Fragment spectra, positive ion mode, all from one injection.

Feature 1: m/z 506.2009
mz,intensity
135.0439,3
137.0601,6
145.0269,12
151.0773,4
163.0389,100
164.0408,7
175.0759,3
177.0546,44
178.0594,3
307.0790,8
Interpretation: Tentatively C=CCc1ccc(OC2OC(COC(=O)C=Cc3ccc(O)c(O)c3)C(O)C(O)C2O)c(OC)c1 or a related isomer (C25H28O10, [M+NH4]+). Likely class: Organooxygen compounds. (p = 0.51). Retention 3.9 min.
Possible structures for C25H28O10 [M+NH4]+ (probability): C=CCc1ccc(OC2OC(COC(=O)C=Cc3ccc(O)c(O)c3)C(O)C(O)C2O)c(OC)c1 40%; other 60%

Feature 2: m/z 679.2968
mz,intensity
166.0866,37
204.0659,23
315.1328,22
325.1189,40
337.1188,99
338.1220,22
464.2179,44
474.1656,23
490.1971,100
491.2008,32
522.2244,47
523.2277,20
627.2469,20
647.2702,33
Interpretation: [M+H]+ of C35H42N4O10; best candidate, uncertain: Hv-NCC-1, COC(=O)C1C(=O)c2c([nH]c(Cc3[nH]c(C=O)c(C)c3CCO)c2C)C1c1[nH]c(CC2NC(=O)C(C(O)CO)=C2C)c(C)c1CCC(=O)O. Likely class: Tetrapyrroles and derivatives. (p = 0.69). Retention 4.4 min.
Possible structures for C35H42N4O10 [M+H]+ (probability): Hv-NCC-1, COC(=O)C1C(=O)c2c([nH]c(Cc3[nH]c(C=O)c(C)c3CCO)c2C)C1c1[nH]c(CC2NC(=O)C(C(O)CO)=C2C)c(C)c1CCC(=O)O 69%; other 31%

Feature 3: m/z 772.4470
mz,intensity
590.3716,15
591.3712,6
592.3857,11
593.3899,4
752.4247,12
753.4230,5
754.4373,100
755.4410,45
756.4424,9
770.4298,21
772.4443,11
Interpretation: Tentative composition C39H66NO14+. (p = 0.59). Retention 3.6 min.

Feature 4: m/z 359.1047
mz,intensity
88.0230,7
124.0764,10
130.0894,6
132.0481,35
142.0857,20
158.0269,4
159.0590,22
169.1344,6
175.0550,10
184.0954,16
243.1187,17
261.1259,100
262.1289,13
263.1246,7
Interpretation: [M+H]+ of C11H23N2O7PS, probably Phosphopantetheine, CC(C)(COP(=O)(O)O)C(O)C(=O)NCCC(=O)NCCS. Likely class: Organic phosphoric acids and derivatives. (p = 0.80). Retention 0.6 min.
Possible structures for C11H23N2O7PS [M+H]+ (probability): Phosphopantetheine, CC(C)(COP(=O)(O)O)C(O)C(=O)NCCC(=O)NCCS 80%; other 20%

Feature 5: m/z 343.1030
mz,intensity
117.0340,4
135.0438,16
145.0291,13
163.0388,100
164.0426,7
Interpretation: Likely Caffeic acid hexoside, O=C(C=Cc1ccc(O)c(O)c1)OC1OC(CO)C(O)C(O)C1O or a close isomer (C15H18O9, [M+H]+). Likely class: Cinnamic acids and derivatives. (p = 0.80). Retention 1.8 min.
Possible structures for C15H18O9 [M+H]+ (probability): Caffeic acid hexoside, O=C(C=Cc1ccc(O)c(O)c1)OC1OC(CO)C(O)C(O)C1O 30%; Caffeic acid 3-glucoside, O=C(O)C=Cc1ccc(O)c(OC2OC(CO)C(O)C(O)C2O)c1 4%; other 66%

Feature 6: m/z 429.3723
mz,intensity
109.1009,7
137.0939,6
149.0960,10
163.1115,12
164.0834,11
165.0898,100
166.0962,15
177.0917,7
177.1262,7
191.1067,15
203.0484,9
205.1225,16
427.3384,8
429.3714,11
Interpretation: Ion C29H49O2+, likely [M+H]+ of C29H48O2; structure open. Retention 10.3 min.

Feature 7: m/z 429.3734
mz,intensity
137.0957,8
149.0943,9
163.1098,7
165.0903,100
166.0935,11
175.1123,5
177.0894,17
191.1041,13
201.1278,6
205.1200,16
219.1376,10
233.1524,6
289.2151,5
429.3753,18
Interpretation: Ion C29H49O2+, likely [M+H]+ of C29H48O2; structure open. Likely class: Prenol lipids. (p = 0.72). Retention 10.6 min.
Possible structures for C29H48O2 [M+H]+ (probability): C=C(C)CCCC(C)CCCC(C)CCCC1(C)CCc2c(C)c(O)c(C)c(C)c2O1 30%; C=C(C)C(CCC(C)CCCC(C)C)CCC1(C)CCc2c(C)c(O)c(C)c(C)c2O1 3%; other 67%

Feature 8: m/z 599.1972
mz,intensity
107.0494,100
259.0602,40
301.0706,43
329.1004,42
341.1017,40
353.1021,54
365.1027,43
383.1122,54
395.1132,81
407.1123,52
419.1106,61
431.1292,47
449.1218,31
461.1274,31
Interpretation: [M+H]+ of C27H34O15, probably Phloretin + C-Hex, C-Hex, O=C(CCc1ccc(O)cc1)c1c(O)c(C2OC(CO)C(O)C(O)C2O)c(O)c(C2OC(CO)C(O)C(O)C2O)c1O. Retention 3.8 min.

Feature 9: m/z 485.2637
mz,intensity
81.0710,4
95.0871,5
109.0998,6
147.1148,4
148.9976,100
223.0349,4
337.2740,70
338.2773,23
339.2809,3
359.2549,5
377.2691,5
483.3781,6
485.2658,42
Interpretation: Tentatively CCCCCC=CCC=CCCCCCCCC(=O)OCC(O)COP(=O)(O)OCC or a related isomer (C23H43O7P, [M+Na]+). Likely class: Glycerophospholipids. (p = 0.52). Retention 7.4 min.
Possible structures for C23H43O7P [M+Na]+ (probability): CCCCCC=CCC=CCCCCCCCC(=O)OCC(O)COP(=O)(O)OCC 35%; CCCCCC=CCC=CCCCCCCCC(=O)OCC(O)COP(=O)(OC)OC (in silico) 7%; other 58%

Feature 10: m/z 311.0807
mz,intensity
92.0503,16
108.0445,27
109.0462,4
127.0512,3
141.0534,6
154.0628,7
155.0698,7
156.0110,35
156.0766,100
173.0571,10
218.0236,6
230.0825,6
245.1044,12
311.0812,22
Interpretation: [M+H]+ of C12H14N4O4S, probably Sulfadimethoxine, COc1cc(NS(=O)(=O)c2ccc(N)cc2)nc(OC)n1. Likely class: Benzene and substituted derivatives. (p = 0.79). Retention 4.3 min.
Possible structures for C12H14N4O4S [M+H]+ (probability): Sulfadimethoxine, COc1cc(NS(=O)(=O)c2ccc(N)cc2)nc(OC)n1 79%; sulphamoprine, COc1cc(OC)nc(NS(=O)(=O)c2ccc(N)cc2)n1 9%; Sulfadoxine, COc1ncnc(NS(=O)(=O)c2ccc(N)cc2)c1OC 5%; other 7%

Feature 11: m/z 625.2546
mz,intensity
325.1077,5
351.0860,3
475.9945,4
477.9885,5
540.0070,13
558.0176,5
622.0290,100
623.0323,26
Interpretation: Tentative composition C36H37N2O8+. Much of the strong signal is not assigned to this ion. Retention 5.3 min.

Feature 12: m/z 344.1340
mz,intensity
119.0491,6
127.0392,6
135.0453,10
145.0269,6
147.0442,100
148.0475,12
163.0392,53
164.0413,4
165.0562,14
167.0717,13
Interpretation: Tentatively Coumaroyl Hexoside, O=C(C=Cc1ccc(O)cc1)OC1OC(CO)C(O)C(O)C1O or a related isomer (C15H18O8, [M+NH4]+). Likely class: Cinnamic acids and derivatives. (p = 0.55). Retention 1.9 min.
Possible structures for C15H18O8 [M+NH4]+ (probability): Coumaroyl Hexoside, O=C(C=Cc1ccc(O)cc1)OC1OC(CO)C(O)C(O)C1O 55%; O=C(C=Cc1ccccc1O)OC1OC(CO)C(O)C(O)C1O 5%; O=C(C=Cc1ccc(O)cc1)OCC1OC(O)C(O)C(O)C1O 4%; O=C(O)C=Cc1ccc(OC2OC(CO)C(O)C(O)C2O)cc1 4%; other 32%

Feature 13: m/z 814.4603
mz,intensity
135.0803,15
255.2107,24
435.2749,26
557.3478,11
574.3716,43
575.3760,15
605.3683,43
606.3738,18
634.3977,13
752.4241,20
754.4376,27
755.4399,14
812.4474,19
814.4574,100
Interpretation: Neutral losses: C2H4O2 to 754.4376, C6H12O6 to 634.3977. Low-mass fragments fit 135.0803 C9H11O+. Retention 4.0 min.

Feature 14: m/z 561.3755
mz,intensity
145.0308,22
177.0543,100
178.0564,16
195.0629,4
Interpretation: [M+H]+ of C33H52O7; best candidate, uncertain: COc1cc(C=CC(=O)OCC2COC(=O)CCCCCCCCCCCCCCCCCCCO2)ccc1O. (p = 0.53). Retention 8.8 min.
Possible structures for C33H52O7 [M+H]+ (probability): COc1cc(C=CC(=O)OCC2COC(=O)CCCCCCCCCCCCCCCCCCCO2)ccc1O 53%; other 47%

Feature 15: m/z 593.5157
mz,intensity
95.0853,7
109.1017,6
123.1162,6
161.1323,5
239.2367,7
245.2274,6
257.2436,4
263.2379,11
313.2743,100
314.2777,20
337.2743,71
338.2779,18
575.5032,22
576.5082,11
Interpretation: Tentative composition C37H69O5+. Retention 10.6 min.

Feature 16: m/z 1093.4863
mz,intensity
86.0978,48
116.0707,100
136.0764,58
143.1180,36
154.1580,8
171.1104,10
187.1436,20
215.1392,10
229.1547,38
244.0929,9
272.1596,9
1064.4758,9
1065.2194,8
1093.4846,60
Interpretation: Low-mass fragments fit 143.1180 C7H15N2O+, 116.0707 C5H10NO2+. Retention 5.4 min.

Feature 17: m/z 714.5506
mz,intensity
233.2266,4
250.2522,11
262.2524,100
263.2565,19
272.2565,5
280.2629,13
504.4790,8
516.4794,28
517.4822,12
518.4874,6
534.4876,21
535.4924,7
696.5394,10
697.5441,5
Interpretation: A weak lead: HexCer 34:2;O3, C40H75NO9, [M+H]+. (p = 0.53). Retention 9.9 min.

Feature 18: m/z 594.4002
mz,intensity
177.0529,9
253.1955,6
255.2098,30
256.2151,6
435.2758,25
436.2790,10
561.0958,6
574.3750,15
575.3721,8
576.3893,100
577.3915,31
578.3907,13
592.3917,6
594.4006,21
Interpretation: Ion C33H56NO8+, likely [M+H]+ of C33H55NO8; structure open. Likely class: Steroids and steroid derivatives. This scan alone may not settle the call. (p = 0.86). Retention 4.1 min.

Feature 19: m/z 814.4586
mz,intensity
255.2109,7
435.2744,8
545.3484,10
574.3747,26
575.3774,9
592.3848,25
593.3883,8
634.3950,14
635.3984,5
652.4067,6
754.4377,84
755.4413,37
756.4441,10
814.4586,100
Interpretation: Neutral losses: C2H4O2 to 754.4377, C6H12O6 to 634.3950. Retention 4.0 min.

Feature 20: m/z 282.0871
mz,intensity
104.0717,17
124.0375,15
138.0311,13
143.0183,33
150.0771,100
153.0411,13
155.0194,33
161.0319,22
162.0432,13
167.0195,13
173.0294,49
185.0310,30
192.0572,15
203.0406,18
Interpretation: Low-mass fragments fit 150.0771 C6H8N5+. Retention 0.3 min.

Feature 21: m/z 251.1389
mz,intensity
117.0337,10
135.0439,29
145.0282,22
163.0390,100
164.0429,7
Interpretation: [M+H]+ of C13H18N2O3, probably Caffeoyl putrescin, NCCCCNC(=O)C=Cc1ccc(O)c(O)c1. Likely class: Cinnamic acids and derivatives. (p = 0.88). Retention 0.8 min.
Possible structures for C13H18N2O3 [M+H]+ (probability): Caffeoyl putrescin, NCCCCNC(=O)C=Cc1ccc(O)c(O)c1 88%; other 12%

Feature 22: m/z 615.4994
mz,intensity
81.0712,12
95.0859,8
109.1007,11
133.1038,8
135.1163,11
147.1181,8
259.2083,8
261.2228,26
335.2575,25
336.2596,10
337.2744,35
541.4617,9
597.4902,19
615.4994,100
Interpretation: The ion is C39H67O5+. This scan alone may not settle the call. Retention 10.5 min.

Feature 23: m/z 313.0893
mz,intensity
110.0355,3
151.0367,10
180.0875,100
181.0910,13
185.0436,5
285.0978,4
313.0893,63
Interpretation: Tentative composition C12H18NaO8+. This scan alone may not settle the call. Much of the strong signal is not assigned to this ion. Retention 0.7 min.

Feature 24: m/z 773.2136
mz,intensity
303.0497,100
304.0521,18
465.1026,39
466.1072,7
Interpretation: Tentatively CC1OC(OCC2OC(Oc3cc(O)c4c(=O)c(OC5OC(CO)C(O)C(O)C5O)c(-c5ccc(O)c(O)c5)oc4c3)C(O)C(O)C2O)C(O)C(O)C1O or a related isomer (C33H40O21, [M+H]+). Likely class: Flavonoids. (p = 0.53). Retention 3.2 min.

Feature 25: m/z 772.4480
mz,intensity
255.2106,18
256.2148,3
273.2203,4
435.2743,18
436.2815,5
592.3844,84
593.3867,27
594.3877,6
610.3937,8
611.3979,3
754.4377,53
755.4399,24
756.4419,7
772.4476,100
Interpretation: Ion C39H66NO14+, likely [M+H]+ of C39H65NO14; structure open. Likely class: Steroids and steroid derivatives. (p = 0.84). Retention 3.7 min.

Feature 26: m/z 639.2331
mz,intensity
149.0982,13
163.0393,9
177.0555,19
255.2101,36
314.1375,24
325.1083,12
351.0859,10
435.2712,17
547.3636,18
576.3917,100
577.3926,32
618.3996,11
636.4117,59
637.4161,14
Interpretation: The ion is C36H35N2O9+. This ion alone may not settle the call. Much of the strong signal is not assigned to this ion. Retention 4.5 min.

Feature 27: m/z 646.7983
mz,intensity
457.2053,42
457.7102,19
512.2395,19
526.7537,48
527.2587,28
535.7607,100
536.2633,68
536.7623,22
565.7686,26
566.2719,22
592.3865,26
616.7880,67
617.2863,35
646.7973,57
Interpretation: Neutral losses: CH2O to 616.7880. Retention 4.1 min.

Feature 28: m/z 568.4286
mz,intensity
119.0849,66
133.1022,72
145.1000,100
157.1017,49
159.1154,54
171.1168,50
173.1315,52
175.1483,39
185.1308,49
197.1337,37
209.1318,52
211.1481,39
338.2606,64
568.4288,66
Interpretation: Low-mass fragments fit 171.1168 C13H15+, 119.0849 C9H11+. Retention 9.6 min.

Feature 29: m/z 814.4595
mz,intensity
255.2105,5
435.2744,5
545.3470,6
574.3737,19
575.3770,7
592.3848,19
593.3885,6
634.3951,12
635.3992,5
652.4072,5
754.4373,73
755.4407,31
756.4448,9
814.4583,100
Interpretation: Neutral losses: C2H4O2 to 754.4373, C6H12O6 to 634.3951. Retention 4.0 min.

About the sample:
Source given for the study: food metagenome
Acquired on: maXis
Preparation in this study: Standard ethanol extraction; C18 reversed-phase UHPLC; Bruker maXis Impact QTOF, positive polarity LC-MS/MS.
Sample: material: small red cherry tomato; method: C18 RP-UHPLC, positive mode, maXis Impact; extract: ethanol
Data set: GFOP - Food - Plate20 fruit/veg
MassIVE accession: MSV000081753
